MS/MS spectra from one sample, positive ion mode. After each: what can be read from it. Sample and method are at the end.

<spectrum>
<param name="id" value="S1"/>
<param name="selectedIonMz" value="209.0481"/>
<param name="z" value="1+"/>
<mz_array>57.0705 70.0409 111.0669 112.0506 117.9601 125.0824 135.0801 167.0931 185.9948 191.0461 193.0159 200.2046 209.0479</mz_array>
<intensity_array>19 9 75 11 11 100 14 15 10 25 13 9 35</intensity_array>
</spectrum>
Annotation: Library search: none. No formula scored well. Low-mass fragments fit 111.0669 C4H7N4+, 57.0705 C4H9+. RT 851 s.

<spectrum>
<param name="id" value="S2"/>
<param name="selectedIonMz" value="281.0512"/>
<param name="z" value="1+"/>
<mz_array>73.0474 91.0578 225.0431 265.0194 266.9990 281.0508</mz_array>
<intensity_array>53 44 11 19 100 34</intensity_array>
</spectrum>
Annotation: Reads as siloxane background ion. Estimated probability 0.95. RT 851 s.

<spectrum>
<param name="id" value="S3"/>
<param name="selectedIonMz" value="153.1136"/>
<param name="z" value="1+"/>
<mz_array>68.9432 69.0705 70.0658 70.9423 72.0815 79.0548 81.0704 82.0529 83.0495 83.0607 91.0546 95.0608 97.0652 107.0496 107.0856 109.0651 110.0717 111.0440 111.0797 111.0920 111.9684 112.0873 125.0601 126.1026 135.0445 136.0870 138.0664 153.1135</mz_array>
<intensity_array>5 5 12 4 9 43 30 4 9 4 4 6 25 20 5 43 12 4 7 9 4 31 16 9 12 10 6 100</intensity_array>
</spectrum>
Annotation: Ion formula C7H13N4+; adduct and structure open. Estimated probability 0.94. RT 851 s.

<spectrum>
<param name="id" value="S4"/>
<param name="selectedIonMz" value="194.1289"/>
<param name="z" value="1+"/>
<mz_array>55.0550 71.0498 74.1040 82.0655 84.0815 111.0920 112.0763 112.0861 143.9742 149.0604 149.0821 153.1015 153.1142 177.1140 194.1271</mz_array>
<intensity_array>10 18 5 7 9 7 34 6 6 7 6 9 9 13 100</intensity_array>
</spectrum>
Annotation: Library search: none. No formula scored well. Low-mass fragments fit 153.1142 C7H13N4+, 149.0821 C7H9N4+, 112.0763 C6H10NO+, 111.0920 C6H11N2+, 84.0815 C5H10N+, 82.0655 C5H8N+, 71.0498 C4H7O+. Possible markers: 84.0815 (lysine or pipecolate immonium). RT 852 s.

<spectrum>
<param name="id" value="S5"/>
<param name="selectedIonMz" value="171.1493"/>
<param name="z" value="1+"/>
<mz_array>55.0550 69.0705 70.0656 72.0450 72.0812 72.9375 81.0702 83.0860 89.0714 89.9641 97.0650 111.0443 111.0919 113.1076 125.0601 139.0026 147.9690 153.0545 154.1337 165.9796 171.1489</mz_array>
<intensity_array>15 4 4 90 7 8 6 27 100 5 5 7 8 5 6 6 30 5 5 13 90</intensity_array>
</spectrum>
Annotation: Ion C9H19N2O+, likely [M+H]+ of C9H18N2O; structure open. Estimated probability 0.87. RT 853 s.
Chance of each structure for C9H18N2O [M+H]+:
0.19 3-Cyclohexyl-1,1-dimethylurea, CN(C)C(=O)NC1CCCCC1
0.81 other

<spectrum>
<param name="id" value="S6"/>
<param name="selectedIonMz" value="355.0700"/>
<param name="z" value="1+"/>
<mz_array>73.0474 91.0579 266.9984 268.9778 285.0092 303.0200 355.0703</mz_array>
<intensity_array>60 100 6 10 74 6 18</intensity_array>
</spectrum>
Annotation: Reads as siloxane background ion. Estimated probability 0.95. RT 854 s.

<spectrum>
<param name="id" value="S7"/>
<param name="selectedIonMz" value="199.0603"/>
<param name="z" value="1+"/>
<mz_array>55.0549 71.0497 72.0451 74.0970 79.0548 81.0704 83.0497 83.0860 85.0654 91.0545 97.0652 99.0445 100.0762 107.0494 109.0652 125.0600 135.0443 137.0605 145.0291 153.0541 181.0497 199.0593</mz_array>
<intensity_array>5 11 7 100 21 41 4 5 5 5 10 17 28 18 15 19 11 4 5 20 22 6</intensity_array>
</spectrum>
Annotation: Ion formula C9H11O5+; adduct and structure open. Estimated probability 0.99. RT 856 s.

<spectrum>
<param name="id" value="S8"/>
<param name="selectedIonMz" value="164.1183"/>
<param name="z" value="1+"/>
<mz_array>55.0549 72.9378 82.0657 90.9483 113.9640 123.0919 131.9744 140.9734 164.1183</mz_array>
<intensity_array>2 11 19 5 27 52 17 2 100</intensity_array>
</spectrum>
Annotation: Tentative composition C9H14N3+. The call may need more than this one scan. Estimated probability 0.84. RT 856 s.

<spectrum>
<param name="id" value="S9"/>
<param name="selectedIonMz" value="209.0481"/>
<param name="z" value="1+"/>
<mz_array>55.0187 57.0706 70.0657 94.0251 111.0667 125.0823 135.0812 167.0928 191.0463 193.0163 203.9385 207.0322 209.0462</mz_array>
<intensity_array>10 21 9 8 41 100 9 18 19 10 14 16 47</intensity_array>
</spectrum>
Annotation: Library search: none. No formula scored well. Low-mass fragments fit 111.0667 C4H7N4+, 70.0657 C4H8N+. RT 856 s.

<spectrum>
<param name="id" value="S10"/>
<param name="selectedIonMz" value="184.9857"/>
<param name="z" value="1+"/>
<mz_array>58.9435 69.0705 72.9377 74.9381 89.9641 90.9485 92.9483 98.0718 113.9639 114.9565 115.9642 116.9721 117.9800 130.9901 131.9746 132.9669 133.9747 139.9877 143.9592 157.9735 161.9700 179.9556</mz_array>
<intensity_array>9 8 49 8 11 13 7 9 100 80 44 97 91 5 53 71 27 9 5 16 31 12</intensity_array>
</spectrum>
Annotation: Reads as inorganic or metal-containing ion. Estimated probability 0.80. RT 856 s.

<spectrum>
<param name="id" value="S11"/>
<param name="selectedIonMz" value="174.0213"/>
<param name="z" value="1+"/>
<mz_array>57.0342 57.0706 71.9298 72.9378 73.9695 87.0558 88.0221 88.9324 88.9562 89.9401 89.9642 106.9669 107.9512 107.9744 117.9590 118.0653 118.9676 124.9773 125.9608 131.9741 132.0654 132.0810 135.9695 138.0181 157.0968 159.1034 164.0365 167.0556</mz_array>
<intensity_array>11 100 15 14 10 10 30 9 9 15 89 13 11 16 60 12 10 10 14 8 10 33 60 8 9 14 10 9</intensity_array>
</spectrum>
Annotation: Reads as inorganic or metal-containing ion. Estimated probability 0.80. RT 856 s.

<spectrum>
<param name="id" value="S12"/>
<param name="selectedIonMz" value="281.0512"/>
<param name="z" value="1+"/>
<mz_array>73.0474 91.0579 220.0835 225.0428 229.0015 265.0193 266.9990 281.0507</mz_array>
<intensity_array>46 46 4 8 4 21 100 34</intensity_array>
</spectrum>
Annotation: Reads as siloxane background ion. Estimated probability 0.95. RT 857 s.

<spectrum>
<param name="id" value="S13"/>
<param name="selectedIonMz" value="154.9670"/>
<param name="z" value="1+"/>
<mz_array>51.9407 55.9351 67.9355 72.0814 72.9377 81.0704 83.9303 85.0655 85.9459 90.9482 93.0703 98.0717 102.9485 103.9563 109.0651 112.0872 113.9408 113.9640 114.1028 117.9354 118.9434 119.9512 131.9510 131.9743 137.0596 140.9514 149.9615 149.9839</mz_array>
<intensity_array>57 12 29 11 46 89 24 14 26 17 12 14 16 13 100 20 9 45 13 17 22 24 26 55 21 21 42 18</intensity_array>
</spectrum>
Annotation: Reads as inorganic or metal-containing ion. Estimated probability 0.80. RT 857 s.

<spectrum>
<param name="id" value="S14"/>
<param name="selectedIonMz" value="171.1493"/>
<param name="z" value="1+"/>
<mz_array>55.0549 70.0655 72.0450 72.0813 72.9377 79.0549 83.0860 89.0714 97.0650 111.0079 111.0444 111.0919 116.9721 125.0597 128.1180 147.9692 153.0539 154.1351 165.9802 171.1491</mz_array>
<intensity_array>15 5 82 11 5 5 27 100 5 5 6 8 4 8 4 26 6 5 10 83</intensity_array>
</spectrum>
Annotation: Ion C9H19N2O+, likely [M+H]+ of C9H18N2O; structure open. Estimated probability 0.87. RT 858 s.
Chance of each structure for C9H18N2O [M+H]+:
0.19 3-Cyclohexyl-1,1-dimethylurea, CN(C)C(=O)NC1CCCCC1
0.81 other

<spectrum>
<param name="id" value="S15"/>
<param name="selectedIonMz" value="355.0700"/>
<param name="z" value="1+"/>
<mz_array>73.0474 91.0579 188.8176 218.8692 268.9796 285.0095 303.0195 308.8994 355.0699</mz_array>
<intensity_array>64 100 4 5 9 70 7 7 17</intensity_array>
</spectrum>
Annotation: Reads as siloxane background ion. Estimated probability 0.95. RT 859 s.

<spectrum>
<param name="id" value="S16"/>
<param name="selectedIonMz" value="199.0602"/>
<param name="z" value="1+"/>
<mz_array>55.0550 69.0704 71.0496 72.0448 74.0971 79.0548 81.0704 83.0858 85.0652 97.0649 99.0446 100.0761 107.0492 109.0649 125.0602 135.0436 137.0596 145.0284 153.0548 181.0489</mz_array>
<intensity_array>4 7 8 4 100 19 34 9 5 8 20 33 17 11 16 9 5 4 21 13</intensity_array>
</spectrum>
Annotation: Ion formula C9H11O5+; adduct and structure open. RT 861 s.

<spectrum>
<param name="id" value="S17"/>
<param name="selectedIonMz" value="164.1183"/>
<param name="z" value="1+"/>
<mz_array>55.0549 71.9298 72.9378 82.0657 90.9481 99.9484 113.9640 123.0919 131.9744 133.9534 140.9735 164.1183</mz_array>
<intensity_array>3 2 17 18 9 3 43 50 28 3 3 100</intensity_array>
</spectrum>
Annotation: Tentative composition C9H14N3+. The call may need more than this one scan. RT 861 s.

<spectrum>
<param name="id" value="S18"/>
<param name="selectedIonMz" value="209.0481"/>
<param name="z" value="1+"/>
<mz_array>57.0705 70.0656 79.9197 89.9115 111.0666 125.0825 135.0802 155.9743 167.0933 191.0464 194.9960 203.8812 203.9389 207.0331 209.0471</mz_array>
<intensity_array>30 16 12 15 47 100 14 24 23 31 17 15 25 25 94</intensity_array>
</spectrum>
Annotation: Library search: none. No formula scored well. Low-mass fragments fit 111.0666 C4H7N4+, 70.0656 C4H8N+, 57.0705 C4H9+. Possible markers: 70.0656 (proline immonium). RT 862 s.

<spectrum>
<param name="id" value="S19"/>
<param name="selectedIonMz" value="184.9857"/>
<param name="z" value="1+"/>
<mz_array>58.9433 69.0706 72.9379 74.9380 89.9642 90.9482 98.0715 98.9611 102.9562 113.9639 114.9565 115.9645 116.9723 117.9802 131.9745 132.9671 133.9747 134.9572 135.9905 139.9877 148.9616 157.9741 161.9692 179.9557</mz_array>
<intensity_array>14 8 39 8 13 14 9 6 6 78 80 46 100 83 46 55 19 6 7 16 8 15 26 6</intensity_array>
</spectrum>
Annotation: Reads as inorganic or metal-containing ion. Estimated probability 0.80. RT 862 s.

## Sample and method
Instrument: Q Exactive
Study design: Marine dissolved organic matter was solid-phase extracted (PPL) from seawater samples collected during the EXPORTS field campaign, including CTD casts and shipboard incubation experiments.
Method: LC-MS/MS positive mode, Q Exactive
Run type: blank
Data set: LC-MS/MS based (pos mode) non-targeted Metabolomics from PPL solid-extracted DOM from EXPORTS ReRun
